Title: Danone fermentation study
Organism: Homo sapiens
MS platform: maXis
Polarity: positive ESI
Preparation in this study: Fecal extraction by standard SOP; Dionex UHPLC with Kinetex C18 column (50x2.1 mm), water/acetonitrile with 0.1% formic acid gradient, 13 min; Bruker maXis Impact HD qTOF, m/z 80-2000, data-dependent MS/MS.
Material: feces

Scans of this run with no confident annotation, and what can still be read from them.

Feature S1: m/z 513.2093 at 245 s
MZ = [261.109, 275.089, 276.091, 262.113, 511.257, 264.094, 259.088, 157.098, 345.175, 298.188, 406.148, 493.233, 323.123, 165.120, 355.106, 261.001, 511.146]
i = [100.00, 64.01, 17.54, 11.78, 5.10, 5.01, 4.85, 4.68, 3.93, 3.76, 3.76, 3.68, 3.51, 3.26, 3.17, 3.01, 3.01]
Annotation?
Likely formula C26H34O9 ([M+Na]+, ion C26H34NaO9+). (p = 0.84).
Peak formulas, by exact mass: 261.109 C13H18NaO4+; 275.089 C13H16NaO5+

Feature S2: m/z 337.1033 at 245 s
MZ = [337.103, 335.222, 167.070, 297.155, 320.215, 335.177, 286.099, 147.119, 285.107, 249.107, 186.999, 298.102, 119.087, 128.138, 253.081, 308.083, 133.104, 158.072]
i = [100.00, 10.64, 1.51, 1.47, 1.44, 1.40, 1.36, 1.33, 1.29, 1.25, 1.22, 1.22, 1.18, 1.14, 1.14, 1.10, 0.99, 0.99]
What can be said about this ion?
Unassigned.

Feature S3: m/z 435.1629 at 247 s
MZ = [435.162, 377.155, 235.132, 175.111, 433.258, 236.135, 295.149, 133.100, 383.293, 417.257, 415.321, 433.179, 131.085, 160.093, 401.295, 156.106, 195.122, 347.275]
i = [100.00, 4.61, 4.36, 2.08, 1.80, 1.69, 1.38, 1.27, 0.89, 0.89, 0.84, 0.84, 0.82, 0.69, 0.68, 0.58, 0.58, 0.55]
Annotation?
Tentative composition C20H28NaO9+. A better scan would help confirm this. (p = 0.78).
Peak formulas, by exact mass: 131.085 C10H11+; 133.100 C10H13+; 175.111 C12H15O+; 195.122 C8H19O5+; 235.132 C14H19O3+; 377.155 C18H26NaO7+ (loss of C2H2O2); 435.162 C20H28NaO9+ (precursor)

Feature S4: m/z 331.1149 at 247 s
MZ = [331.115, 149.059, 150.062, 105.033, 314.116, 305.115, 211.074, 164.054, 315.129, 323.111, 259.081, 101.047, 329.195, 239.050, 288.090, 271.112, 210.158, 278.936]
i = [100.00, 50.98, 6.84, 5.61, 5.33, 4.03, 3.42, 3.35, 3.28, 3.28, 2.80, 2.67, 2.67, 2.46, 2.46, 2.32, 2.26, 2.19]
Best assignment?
Tentative composition C16H20NaO6+. (p = 0.61).
Peak formulas, by exact mass: 105.033 C7H5O+; 149.059 C9H9O2+; 331.115 C16H20NaO6+ (precursor)

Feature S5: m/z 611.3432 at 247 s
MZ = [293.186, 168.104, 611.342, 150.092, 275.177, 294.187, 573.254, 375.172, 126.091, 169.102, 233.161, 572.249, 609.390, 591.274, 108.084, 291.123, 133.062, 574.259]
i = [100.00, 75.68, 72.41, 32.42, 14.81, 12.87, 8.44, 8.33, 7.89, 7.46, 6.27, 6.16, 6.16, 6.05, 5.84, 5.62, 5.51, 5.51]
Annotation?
Likely formula C33H46N4O7 ([M+H]+, ion C33H47N4O7+). A better scan would help confirm this. (p = 0.79).
Peak formulas, by exact mass: 126.091 C7H12NO+; 150.092 C9H12NO+; 233.161 C9H21N4O3+; 293.186 C16H25N2O3+; 375.172 C23H23N2O3+; 611.342 C33H47N4O7+ (precursor)

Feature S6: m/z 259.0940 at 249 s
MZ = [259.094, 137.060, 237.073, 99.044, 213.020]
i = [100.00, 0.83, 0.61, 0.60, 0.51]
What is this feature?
Tentative composition C13H16NaO4+. A better scan would help confirm this. (p = 0.87).
Candidates for C13H16O4 [M+Na]+, with the chance of each: 3-[(4-hydroxy-3-methoxyphenyl)methyl]pentane-2,4-dione, COc1cc(CC(C(C)=O)C(C)=O)ccc1O, p=11%; O=C1CCCC(=O)C1CC1C(=O)CCCC1=O, p=3%; other, p=86%
Peak formulas, by exact mass: 99.044 C5H7O2+; 137.060 C8H9O2+; 259.094 C13H16NaO4+ (precursor)

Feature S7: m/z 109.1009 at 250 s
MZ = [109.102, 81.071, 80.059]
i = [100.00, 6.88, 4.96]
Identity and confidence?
Ion formula C8H13+; adduct and structure open. A better scan would help confirm this.

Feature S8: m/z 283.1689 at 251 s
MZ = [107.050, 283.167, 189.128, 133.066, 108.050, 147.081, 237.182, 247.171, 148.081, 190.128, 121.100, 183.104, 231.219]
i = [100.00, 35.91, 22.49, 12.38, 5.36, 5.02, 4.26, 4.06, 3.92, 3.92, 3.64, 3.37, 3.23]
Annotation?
Likely formula C19H22O2 ([M+H]+, ion C19H23O2+). A better scan would help confirm this. (p = 0.73).
Peak formulas, by exact mass: 107.050 C7H7O+; 147.081 C10H11O+; 189.128 C13H17O+ (loss of C6H6O); 283.167 C19H23O2+ (precursor)
